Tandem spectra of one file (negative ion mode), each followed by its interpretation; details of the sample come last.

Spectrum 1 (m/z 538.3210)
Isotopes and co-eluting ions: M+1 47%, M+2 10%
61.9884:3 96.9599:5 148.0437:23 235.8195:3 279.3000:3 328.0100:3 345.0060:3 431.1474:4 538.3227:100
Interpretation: Best ion formula, uncertain: C29H48NO6S-. Confidence 0.76. Retention time: 730 s. Energy setting: 30.

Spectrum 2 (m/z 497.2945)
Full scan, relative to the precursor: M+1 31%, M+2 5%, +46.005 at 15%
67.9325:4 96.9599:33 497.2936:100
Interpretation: Best ion formula, uncertain: C27H45O6S-. Confidence 0.63. Retention time: 731 s. Energy setting: 30.
Possible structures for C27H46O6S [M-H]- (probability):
- CC(C)CCCC(CO)C1CCC2C3CC=C4C(O)C(OS(=O)(=O)O)CCC4(C)C3CCC12C: 0.09
- CC(C)CCCC(COS(=O)(=O)O)C1CCC2C3CC=C4C(O)C(O)CCC4(C)C3CCC12C: 0.07
- CC(C)C(CCC(C)C1CCC2C3C(O)CC4CC(=O)CCC4(C)C3CCC12C)OS(=O)(=O)O (in silico): 0.05
- C=C(C)CCCC(COS(=O)(=O)O)C1CCC2C3CCC4C(O)C(O)CCC4(C)C3CCC12C: 0.05
- not listed: 0.74

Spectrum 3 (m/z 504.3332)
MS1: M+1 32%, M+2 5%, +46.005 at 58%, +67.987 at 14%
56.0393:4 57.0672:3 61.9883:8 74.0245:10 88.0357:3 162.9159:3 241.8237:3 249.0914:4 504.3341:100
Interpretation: Main product ions: 249.0914 C17H13O2-, 74.0245 C2H4NO2-. Best ion formula, uncertain: C29H46NO6-. Confidence 0.68. Retention time: 731 s. Energy setting: 30.

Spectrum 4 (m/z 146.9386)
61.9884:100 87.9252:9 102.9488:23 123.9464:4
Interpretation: Likely inorganic or metal-containing ion. Confidence 0.80. The spectrum may be mixed. Retention time: 731 s. Energy setting: 30.

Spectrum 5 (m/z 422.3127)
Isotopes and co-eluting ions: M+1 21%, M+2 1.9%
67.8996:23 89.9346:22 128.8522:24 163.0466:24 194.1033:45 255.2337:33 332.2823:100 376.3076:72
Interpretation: Best ion formula, uncertain: C21H44NO7-. A better scan would help confirm this. Retention time: 731 s. Energy setting: 30.

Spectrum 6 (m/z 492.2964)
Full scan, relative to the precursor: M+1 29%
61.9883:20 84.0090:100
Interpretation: Best ion formula, uncertain: C27H42NO7-. Another ion of the same compound would help confirm this. Confidence 0.62. Retention time: 733 s. Energy setting: 30.

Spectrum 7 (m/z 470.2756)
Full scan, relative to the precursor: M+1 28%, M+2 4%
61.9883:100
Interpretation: Best ion formula, uncertain: C24H40NO8-. A better scan would help confirm this. Confidence 0.72. Retention time: 733 s. Energy setting: 30.

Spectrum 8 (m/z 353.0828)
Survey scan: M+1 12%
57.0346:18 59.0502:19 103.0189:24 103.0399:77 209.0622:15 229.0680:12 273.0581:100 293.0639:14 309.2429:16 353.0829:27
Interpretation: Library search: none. No formula scored well. Retention time: 734 s. Energy setting: 30.

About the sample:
Instrument: Thermo Scientific Q Exactive Plus
MassIVE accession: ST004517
